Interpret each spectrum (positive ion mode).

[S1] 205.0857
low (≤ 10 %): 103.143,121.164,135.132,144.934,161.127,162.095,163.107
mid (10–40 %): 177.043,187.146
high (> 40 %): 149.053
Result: Best ion formula, uncertain: C12H13O3+. This scan alone may not settle the call. Much of the strong signal is not assigned to this ion. Eluted at 11.1 min.

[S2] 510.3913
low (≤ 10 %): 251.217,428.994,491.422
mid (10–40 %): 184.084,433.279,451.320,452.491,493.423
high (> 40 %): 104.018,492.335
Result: Best ion formula, uncertain: C26H57NO6P+. This scan alone may not settle the call. Much of the strong signal is not assigned to this ion. Eluted at 10.1 min.

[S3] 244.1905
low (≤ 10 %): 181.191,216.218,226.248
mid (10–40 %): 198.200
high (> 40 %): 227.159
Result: Best ion formula, uncertain: C13H26NO3+. Much of the strong signal is not assigned to this ion. Eluted at 10.5 min.

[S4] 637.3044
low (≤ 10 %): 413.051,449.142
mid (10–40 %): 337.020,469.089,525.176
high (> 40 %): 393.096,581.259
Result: Best ion formula, uncertain: C33H51O8P2+. This scan alone may not settle the call. Eluted at 9.7 min.

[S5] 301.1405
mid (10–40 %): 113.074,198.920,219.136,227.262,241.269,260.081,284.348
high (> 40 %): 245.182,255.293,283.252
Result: Best ion formula, uncertain: C16H22NaO4+. This scan alone may not settle the call. Eluted at 11.0 min.

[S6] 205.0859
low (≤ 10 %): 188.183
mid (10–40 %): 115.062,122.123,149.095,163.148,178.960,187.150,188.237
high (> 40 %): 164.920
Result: Reads as inorganic or metal-containing ion. This scan alone may not settle the call. Eluted at 10.3 min.

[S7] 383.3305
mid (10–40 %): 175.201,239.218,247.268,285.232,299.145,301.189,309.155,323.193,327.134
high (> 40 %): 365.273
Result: Best ion formula, uncertain: C27H43O+. This scan alone may not settle the call. Eluted at 10.4 min.

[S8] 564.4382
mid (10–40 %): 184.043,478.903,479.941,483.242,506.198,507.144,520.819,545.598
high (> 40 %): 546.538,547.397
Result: Composition C30H63NO6P+; not identified further. This scan alone may not settle the call. Eluted at 12.4 min.

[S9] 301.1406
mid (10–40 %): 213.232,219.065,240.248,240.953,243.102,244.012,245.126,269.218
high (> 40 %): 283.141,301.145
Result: No formula scored well. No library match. Eluted at 12.6 min.

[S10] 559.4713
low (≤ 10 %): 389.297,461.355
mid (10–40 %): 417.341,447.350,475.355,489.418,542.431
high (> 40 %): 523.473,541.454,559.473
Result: Best ion formula, uncertain: C36H63O4+. Eluted at 12.2 min.

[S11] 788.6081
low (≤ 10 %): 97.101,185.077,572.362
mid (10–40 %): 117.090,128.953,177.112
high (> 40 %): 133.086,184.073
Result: Small ions: 133.086 C6H13O3+, 97.101 C7H13+. Commonly read as 133.086 (polyethylene glycol unit), though other structures fit. No formula scored well. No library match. Eluted at 9.8 min.

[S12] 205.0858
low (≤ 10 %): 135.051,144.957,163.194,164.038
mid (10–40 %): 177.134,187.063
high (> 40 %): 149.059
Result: Best ion formula, uncertain: C12H13O3+. Eluted at 11.8 min.
Fragment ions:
149.059 C9H9O2+ (loss of C3H4O)

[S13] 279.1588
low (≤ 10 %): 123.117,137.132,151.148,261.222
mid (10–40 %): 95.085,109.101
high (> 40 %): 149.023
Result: Ion C16H23O4+, likely [M+H]+ of C16H22O4; structure open. Class: Benzene and substituted derivatives. Eluted at 10.8 min.
Ranked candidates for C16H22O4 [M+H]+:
Dibutyl phthalate, CCCCOC(=O)c1ccccc1C(=O)OCCCC, p=0.30
Diisobutyl phthalate, CC(C)COC(=O)c1ccccc1C(=O)OCC(C)C, p=0.07
MEHP, CCCCC(CC)COC(=O)c1ccccc1C(=O)O, p=0.05
not listed, p=0.58
Fragment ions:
151.148 C11H19+
149.023 C8H5O3+
137.132 C10H17+
123.117 C9H15+
109.101 C8H13+
95.085 C7H11+

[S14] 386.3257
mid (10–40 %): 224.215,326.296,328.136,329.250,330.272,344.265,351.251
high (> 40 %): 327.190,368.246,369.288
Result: Best ion formula, uncertain: C22H44NO4+. Much of the strong signal is not assigned to this ion. Eluted at 10.0 min.

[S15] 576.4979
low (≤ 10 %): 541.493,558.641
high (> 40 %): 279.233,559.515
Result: Best ion formula, uncertain: C36H66NO4+. This scan alone may not settle the call. Much of the strong signal is not assigned to this ion. Eluted at 12.1 min.

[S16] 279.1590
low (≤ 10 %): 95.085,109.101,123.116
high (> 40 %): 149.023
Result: Tentatively Dibutyl phthalate, CCCCOC(=O)c1ccccc1C(=O)OCCCC or a related isomer (C16H22O4, [M+H]+). Class: Benzene and substituted derivatives. Eluted at 10.2 min.
Ranked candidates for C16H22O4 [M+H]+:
Dibutyl phthalate, CCCCOC(=O)c1ccccc1C(=O)OCCCC, p=0.51
Diisobutyl phthalate, CC(C)COC(=O)c1ccccc1C(=O)OCC(C)C, p=0.07
MEHP, CCCCC(CC)COC(=O)c1ccccc1C(=O)O, p=0.05
not listed, p=0.37
Fragment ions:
149.023 C8H5O3+
123.116 C9H15+
109.101 C8H13+
95.085 C7H11+

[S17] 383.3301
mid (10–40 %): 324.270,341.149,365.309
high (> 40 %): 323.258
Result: Best ion formula, uncertain: C27H43O+. This scan alone may not settle the call. Much of the strong signal is not assigned to this ion. Eluted at 11.1 min.

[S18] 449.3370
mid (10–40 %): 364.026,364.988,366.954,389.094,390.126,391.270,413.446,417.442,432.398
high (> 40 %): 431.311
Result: Best ion formula, uncertain: C26H45N2O4+. This scan alone may not settle the call. Much of the strong signal is not assigned to this ion. Eluted at 12.5 min.

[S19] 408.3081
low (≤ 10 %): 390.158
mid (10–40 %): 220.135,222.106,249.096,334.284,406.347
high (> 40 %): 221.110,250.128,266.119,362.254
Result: Best ion formula, uncertain: C24H42NO4+. This scan alone may not settle the call. Much of the strong signal is not assigned to this ion. Eluted at 9.9 min.

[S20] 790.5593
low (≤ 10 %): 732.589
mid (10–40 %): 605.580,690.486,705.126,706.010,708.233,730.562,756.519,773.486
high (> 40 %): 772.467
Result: Best ion formula, uncertain: C42H81NO10P+. This scan alone may not settle the call. Much of the strong signal is not assigned to this ion. Eluted at 12.6 min.

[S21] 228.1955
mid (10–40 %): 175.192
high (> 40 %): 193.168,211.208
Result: Composition C13H26NO2+; not identified further. Much of the strong signal is not assigned to this ion. Eluted at 9.9 min.

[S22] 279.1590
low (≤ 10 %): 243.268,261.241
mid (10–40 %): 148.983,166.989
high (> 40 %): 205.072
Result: Composition C16H23O4+; not identified further. This scan alone may not settle the call. Much of the strong signal is not assigned to this ion. Eluted at 11.9 min.

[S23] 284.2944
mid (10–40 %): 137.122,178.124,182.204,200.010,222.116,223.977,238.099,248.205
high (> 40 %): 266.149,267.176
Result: Best ion formula, uncertain: C18H38NO+. Eluted at 10.5 min.

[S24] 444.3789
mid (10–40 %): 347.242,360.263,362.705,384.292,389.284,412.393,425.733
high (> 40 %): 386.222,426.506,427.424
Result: Reads as siloxane background ion. This scan alone may not settle the call. Eluted at 9.8 min.

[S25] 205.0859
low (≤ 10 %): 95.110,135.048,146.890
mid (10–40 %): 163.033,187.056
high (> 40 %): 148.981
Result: Best ion formula, uncertain: C12H13O3+. This scan alone may not settle the call. Much of the strong signal is not assigned to this ion. Eluted at 12.5 min.

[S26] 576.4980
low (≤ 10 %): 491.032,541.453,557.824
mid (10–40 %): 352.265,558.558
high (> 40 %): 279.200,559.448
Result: Best ion formula, uncertain: C36H66NO4+. This scan alone may not settle the call. Much of the strong signal is not assigned to this ion. Eluted at 13.1 min.

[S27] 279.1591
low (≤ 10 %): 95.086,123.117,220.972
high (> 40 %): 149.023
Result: Ion C16H23O4+, likely [M+H]+ of C16H22O4; structure open. Class: Benzene and substituted derivatives. Eluted at 12.9 min.
Ranked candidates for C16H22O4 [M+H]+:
Dibutyl phthalate, CCCCOC(=O)c1ccccc1C(=O)OCCCC, p=0.30
Diisobutyl phthalate, CC(C)COC(=O)c1ccccc1C(=O)OCC(C)C, p=0.11
MEHP, CCCCC(CC)COC(=O)c1ccccc1C(=O)O, p=0.08
Octyl hydrogen phthalate, CCCCCCCCOC(=O)c1ccccc1C(=O)O, p=0.05
not listed, p=0.46
Fragment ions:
149.023 C8H5O3+
123.117 C9H15+
95.086 C7H11+

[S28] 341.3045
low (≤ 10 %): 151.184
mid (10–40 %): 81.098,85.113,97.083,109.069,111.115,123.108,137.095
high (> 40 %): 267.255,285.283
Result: Composition C21H41O3+; not identified further. This scan alone may not settle the call. Much of the strong signal is not assigned to this ion. Eluted at 11.9 min.

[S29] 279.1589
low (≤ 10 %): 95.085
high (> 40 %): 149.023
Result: Tentatively Dibutyl phthalate, CCCCOC(=O)c1ccccc1C(=O)OCCCC or a related isomer (C16H22O4, [M+H]+). Class: Benzene and substituted derivatives. Eluted at 12.6 min.
Ranked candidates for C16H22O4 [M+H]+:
Dibutyl phthalate, CCCCOC(=O)c1ccccc1C(=O)OCCCC, p=0.51
Diisobutyl phthalate, CC(C)COC(=O)c1ccccc1C(=O)OCC(C)C, p=0.07
MEHP, CCCCC(CC)COC(=O)c1ccccc1C(=O)O, p=0.05
not listed, p=0.37
Fragment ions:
149.023 C8H5O3+
95.085 C7H11+

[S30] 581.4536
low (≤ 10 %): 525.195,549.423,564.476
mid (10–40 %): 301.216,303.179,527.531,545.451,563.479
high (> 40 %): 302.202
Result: Composition C36H62NaO4+; not identified further. Another ion of the same compound would help confirm this. Eluted at 12.2 min.

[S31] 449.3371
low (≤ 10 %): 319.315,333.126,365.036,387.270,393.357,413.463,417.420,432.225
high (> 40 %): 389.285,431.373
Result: Best ion formula, uncertain: C26H45N2O4+. This scan alone may not settle the call. Much of the strong signal is not assigned to this ion. Eluted at 11.5 min.

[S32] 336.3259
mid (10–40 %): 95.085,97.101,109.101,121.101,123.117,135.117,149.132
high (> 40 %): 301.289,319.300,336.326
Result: Tentatively the lipid FA 22:2 amide (C22H41NO, [M+H]+). Eluted at 12.2 min.
Fragment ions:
336.326 precursor
319.300 C22H39O+ (loss of NH3)
301.289 C22H37+ (loss of H2O + NH3)
149.132 C11H17+
135.117 C10H15+
123.117 C9H15+
121.101 C9H13+
109.101 C8H13+
97.101 C7H13+
95.085 C7H11+

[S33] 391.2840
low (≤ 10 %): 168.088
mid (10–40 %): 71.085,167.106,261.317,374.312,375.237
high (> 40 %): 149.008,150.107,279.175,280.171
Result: Best ion formula, uncertain: C24H39O4+. This scan alone may not settle the call. Much of the strong signal is not assigned to this ion. Eluted at 12.6 min.

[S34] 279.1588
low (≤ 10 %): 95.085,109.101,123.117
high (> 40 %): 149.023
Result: Tentatively Dibutyl phthalate, CCCCOC(=O)c1ccccc1C(=O)OCCCC or a related isomer (C16H22O4, [M+H]+). Class: Benzene and substituted derivatives. Eluted at 11.5 min.
Ranked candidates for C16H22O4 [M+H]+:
Dibutyl phthalate, CCCCOC(=O)c1ccccc1C(=O)OCCCC, p=0.51
Diisobutyl phthalate, CC(C)COC(=O)c1ccccc1C(=O)OCC(C)C, p=0.07
MEHP, CCCCC(CC)COC(=O)c1ccccc1C(=O)O, p=0.05
not listed, p=0.37
Fragment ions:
149.023 C8H5O3+
123.117 C9H15+
109.101 C8H13+
95.085 C7H11+

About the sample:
Species: Homo sapiens
Acquired on: LTQ Velos ETD
Method: LC-MS/MS lipidomics positive mode
Clinical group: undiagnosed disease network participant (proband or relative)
Material: blood plasma
Study: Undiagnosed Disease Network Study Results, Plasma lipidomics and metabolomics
